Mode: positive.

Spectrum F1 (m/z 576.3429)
large [over 10%]: 576.342 [C26H50N5O7S+ precursor] 445.246 [C20H37N4O5S+] 417.251 [C24H35NO5+•] 346.176 [C10H28N5O6S+] 332.166 314.153 245.186 [C12H25N2O3+] 245.130 217.136 201.123 [C9H17N2O3+] 188.071 [C11H10NO2+] 183.113 [C9H15N2O2+] 173.128 [C8H17N2O2+] 159.092 [C10H11N2+] 136.076 [C8H10NO+] 120.081 [C8H10N+] 104.053 [C4H10NS+] 86.096 [C5H12N+]
Annotation: Ion formula probably C26H50N5O7S+.

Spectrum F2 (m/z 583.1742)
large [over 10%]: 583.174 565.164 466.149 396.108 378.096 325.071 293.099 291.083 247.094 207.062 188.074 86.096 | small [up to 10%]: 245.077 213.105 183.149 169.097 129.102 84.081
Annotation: Losses from the precursor: H2O to 565.164. Fragments with one fitting formula: 169.097 C8H13N2O2+, 86.096 C5H12N+, 84.081 C5H10N+. Formula candidates: C29H31N2O9S+ (96% of fragment height).

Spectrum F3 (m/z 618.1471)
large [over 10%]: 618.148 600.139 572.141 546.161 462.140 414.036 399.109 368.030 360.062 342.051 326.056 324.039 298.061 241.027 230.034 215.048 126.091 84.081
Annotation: Losses from the precursor: CH2O2 to 572.141. Fragments with one fitting formula: 126.091 C7H12NO+, 84.081 C5H10N+.

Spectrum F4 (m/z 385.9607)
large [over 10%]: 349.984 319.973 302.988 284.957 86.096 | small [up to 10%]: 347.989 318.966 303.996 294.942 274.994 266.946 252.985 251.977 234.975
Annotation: Losses from the precursor: HCl to 349.984. Fragments with one fitting formula: 86.096 C5H12N+.

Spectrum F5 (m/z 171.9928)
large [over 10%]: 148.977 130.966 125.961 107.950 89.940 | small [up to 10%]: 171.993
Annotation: Reads as inorganic or metal-containing ion.

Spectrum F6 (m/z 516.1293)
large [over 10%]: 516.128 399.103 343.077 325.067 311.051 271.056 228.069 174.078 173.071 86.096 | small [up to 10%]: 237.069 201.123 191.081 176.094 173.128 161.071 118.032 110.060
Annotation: Fragments with one fitting formula: 110.060 C6H8NO+, 86.096 C5H12N+. Formula candidates: C20H26N3O11S+ (100% of fragment height).

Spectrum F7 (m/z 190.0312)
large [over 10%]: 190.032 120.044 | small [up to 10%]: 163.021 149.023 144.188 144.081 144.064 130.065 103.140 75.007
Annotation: Losses from the precursor: HCN to 163.021. Fragments with one fitting formula: 130.065 C9H8N+.

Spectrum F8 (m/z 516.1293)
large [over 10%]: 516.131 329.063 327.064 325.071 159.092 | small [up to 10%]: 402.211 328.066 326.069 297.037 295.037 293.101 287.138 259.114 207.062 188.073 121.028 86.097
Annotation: Fragments with one fitting formula: 159.092 C10H11N2+, 86.097 C5H12N+.

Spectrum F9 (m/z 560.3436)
large [over 10%]: 560.343 [C29H46N5O6+ precursor] 229.118 [C10H17N2O4+] 219.133 215.139 [C10H19N2O3+] 201.123 [C9H17N2O3+] 199.144 [C10H19N2O2+] 197.128 [C10H17N2O2+] 173.128 [C8H17N2O2+] 171.149 [C9H19N2O+] 169.133 [C9H17N2O+] 120.081 [C8H10N+] 86.096 [C5H12N+] | small [up to 10%]: 342.202 [C16H28N3O5+] 312.229 296.197 [C15H26N3O3+] 213.160 [C11H21N2O2+] 185.164 [C10H21N2O+] 183.113 [C9H15N2O2+]
Annotation: Ion formula probably C29H46N5O6+.

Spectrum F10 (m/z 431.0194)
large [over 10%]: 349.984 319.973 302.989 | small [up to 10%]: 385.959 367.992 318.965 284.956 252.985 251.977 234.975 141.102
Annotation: Reads as inorganic or metal-containing ion.

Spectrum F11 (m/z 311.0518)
large [over 10%]: 311.052 [C13H15N2O3S2+ precursor] 293.041 [C13H13N2O2S2+] 222.004 [C10H8NOS2+] 190.032 [C10H8NOS+] 180.048 [C9H10NOS+] 178.032 [C9H8NOS+] 128.016 [C5H6NOS+] 114.001 [C4H4NOS+] | small [up to 10%]: 276.014 [C13H10NO2S2+] 275.030 [C13H11N2OS2+] 224.020 191.040 174.004 [C6H8NOS2+] 158.027 [C6H8NO2S+] 140.016 137.005 [C7H5OS+] 120.044 [C7H6NO+] 112.021 [C5H6NS+]
Annotation: Tentatively O=C(O)C1CSC(C2CSC(c3ccccc3O)=N2)N1 (C13H14N2O3S2, [M+H]+).
Chance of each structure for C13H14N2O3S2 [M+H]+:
  O=C(O)C1CSC(C2CSC(c3ccccc3O)=N2)N1 0.69
  other 0.31

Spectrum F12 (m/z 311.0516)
large [over 10%]: 311.052 [C13H15N2O3S2+ precursor] 190.032 [C10H8NOS+] 158.027 [C6H8NO2S+] | small [up to 10%]: 277.064 [C13H13N2O3S+] 192.014 173.071 [C10H9N2O+] 154.032 [C7H8NOS+] 130.032 120.044 114.037 [C5H8NS+] 112.021 [C5H6NS+]
Annotation: Likely O=C(O)C1CSC(C2CSC(c3ccccc3O)=N2)N1 (C13H14N2O3S2, [M+H]+).
Chance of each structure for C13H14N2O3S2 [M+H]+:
  O=C(O)C1CSC(C2CSC(c3ccccc3O)=N2)N1 0.76
  other 0.24

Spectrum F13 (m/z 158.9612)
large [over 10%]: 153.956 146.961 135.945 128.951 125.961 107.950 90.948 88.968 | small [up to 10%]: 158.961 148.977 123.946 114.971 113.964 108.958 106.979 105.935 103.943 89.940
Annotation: Reads as inorganic or metal-containing ion.

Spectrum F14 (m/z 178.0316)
large [over 10%]: 178.032 [C9H8NOS+ precursor] | small [up to 10%]: 150.037 [C8H8NS+] 119.049 [C8H7O+] 110.856 91.054 [C7H7+] 88.022
Annotation: Ion formula probably C9H8NOS+.

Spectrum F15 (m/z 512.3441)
large [over 10%]: 512.343 [C25H46N5O6+ precursor] 423.298 399.259 [C19H35N4O5+] 324.228 [C17H30N3O3+] 310.212 [C16H28N3O3+] 300.191 [C14H26N3O4+] 282.181 [C14H24N3O3+] 211.144 [C11H19N2O2+] 199.180 [C11H23N2O+] 197.128 [C10H17N2O2+] 183.149 [C10H19N2O+] 169.134 [C9H17N2O+] 169.097 [C8H13N2O2+] 141.102 [C7H13N2O+] 120.081 [C8H10N+] 86.096 [C5H12N+] | small [up to 10%]: 203.139 [C9H19N2O3+] 185.165 [C10H21N2O+]
Annotation: Likely formula C25H45N5O6 ([M+H]+, ion C25H46N5O6+).

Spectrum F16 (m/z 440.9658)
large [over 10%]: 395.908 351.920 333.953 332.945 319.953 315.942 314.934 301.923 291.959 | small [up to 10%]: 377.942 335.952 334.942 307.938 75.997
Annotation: Reads as inorganic or metal-containing ion.

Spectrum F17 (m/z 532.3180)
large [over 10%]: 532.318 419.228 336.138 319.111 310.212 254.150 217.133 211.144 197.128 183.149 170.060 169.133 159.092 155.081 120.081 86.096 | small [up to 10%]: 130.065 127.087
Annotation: Fragments with one fitting formula: 169.133 C9H17N2O+, 159.092 C10H11N2+, 155.081 C7H11N2O2+, 130.065 C9H8N+, 127.087 C6H11N2O+, 120.081 C8H10N+, 86.096 C5H12N+.

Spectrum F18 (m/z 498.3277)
large [over 10%]: 498.328 [C24H44N5O6+ precursor] 385.244 [C18H33N4O5+] 325.068 310.212 [C16H28N3O3+] 293.041 286.176 [C13H24N3O4+] 229.155 [C11H21N2O3+] 211.144 [C11H19N2O2+] 197.128 [C10H17N2O2+] 185.165 [C10H21N2O+] 183.149 [C10H19N2O+] 169.133 [C9H17N2O+] 155.081 [C7H11N2O2+] 127.087 [C6H11N2O+] 86.096 [C5H12N+] | small [up to 10%]: 428.116 327.066 200.094
Annotation: Likely formula C24H43N5O6 ([M+H]+, ion C24H44N5O6+). Class: Polypeptides.

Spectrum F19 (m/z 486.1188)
large [over 10%]: 486.118 [C20H28N3O5S3+ precursor] 365.099 [C17H21N2O3S2+] 351.083 [C16H19N2O3S2+] 212.074 [C10H14NO2S+] 207.059 [C10H11N2OS+] 190.032 [C10H8NOS+] | small [up to 10%]: 295.057 [C13H15N2O2S2+] 280.068 [C10H18NO4S2+] 224.020 222.004 200.074 [C9H14NO2S+] 198.058 [C9H12NO2S+] 186.058 [C8H12NO2S+] 180.048 [C9H10NOS+] 173.071 [C10H9N2O+] 161.071 [C9H9N2O+] 145.032 113.042
Annotation: Ion formula probably C20H28N3O5S3+.
Chance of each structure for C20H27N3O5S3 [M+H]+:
  CSCC(NC(=O)C(C)C(O)C1CSC(C2CSC(c3ccccc3O)=N2)N1)C(=O)O (in silico) 0.09
  CC(C(=O)NC(CCS)C(=O)O)C(O)C1CSC(C2CSC(c3ccccc3O)=N2)N1 (in silico) 0.08
  other 0.83

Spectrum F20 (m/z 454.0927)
large [over 10%]: 454.092 [C19H24N3O4S3+ precursor] 436.082 [C19H22N3O3S3+] 351.083 [C16H19N2O3S2+] 295.057 [C13H15N2O2S2+] 257.041 224.020 [C10H10NOS2+] 213.069 207.059 [C10H11N2OS+] 196.042 [C9H10NO2S+] 190.032 [C10H8NOS+] 180.048 [C9H10NOS+] 178.032 [C9H8NOS+] 155.994 [C6H6NS2+] 152.053 [C8H10NS+] 138.037 [C7H8NS+] | small [up to 10%]: 392.091 [C18H22N3OS3+] 213.051 [C9H13N2S2+] 198.058 [C9H12NO2S+]
Annotation: [M+H]+ of C19H23N3O4S3; a weak lead is Piscibactin, CC1(C(=O)O)CSC(CC(O)C2CSC(C3CSC(c4ccccc4O)=N3)N2)=N1 or something close to it.
Chance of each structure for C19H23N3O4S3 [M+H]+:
  Piscibactin, CC1(C(=O)O)CSC(CC(O)C2CSC(C3CSC(c4ccccc4O)=N3)N2)=N1 0.29
  other 0.71

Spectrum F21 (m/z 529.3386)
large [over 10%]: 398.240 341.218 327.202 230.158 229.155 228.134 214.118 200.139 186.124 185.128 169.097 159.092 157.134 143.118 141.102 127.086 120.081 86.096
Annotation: Fragments with one fitting formula: 169.097 C8H13N2O2+, 159.092 C10H11N2+, 157.134 C8H17N2O+, 143.118 C7H15N2O+, 141.102 C7H13N2O+, 127.086 C6H11N2O+, 120.081 C8H10N+, 86.096 C5H12N+. Formula candidates: C29H45N4O5+ (92% of fragment height).

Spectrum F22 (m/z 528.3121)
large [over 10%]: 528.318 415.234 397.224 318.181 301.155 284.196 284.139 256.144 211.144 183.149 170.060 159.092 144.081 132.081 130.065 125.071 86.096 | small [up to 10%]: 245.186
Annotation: Fragments with one fitting formula: 159.092 C10H11N2+, 144.081 C10H10N+, 132.081 C9H10N+, 130.065 C9H8N+, 125.071 C6H9N2O+, 86.096 C5H12N+.

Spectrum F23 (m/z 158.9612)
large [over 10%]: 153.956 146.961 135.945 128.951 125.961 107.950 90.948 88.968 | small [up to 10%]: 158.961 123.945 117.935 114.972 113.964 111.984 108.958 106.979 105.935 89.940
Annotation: Reads as inorganic or metal-containing ion.

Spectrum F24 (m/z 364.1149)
large [over 10%]: 364.115 [C17H22N3O2S2+ precursor] 190.032 [C10H8NOS+] | small [up to 10%]: 278.030 [C13H12NO2S2+] 245.078 [C10H17N2OS2+] 224.020 [C10H10NOS2+] 211.090 [C10H15N2OS+] 175.090 173.074 [C7H13N2OS+] 141.102 [C7H13N2O+] 125.107 [C7H13N2+] 123.091 [C7H11N2+] 120.044
Annotation: Likely formula C17H21N3O2S2 ([M+H]+, ion C17H22N3O2S2+).

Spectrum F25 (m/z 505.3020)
large [over 10%]: 505.302 [C26H41N4O6+ precursor] 392.218 [C20H30N3O5+] 324.228 [C17H30N3O3+] 295.165 [C15H23N2O4+] 211.144 [C11H19N2O2+] 183.149 [C10H19N2O+] 86.096 [C5H12N+] | small [up to 10%]: 279.134 [C14H19N2O4+] 243.153 185.128 182.081 [C9H12NO3+] 159.091 [C10H11N2+] 150.058 136.076 [C8H10NO+] 126.055 116.070 98.060 [C5H8NO+] 87.100
Annotation: [M+H]+ of C26H40N4O6; a weak lead is Neuromedin N (1-4), CCC(C)C(N)C(=O)N1CCCC1C(=O)NC(Cc1ccc(O)cc1)C(=O)NC(C(=O)O)C(C)CC or something close to it.
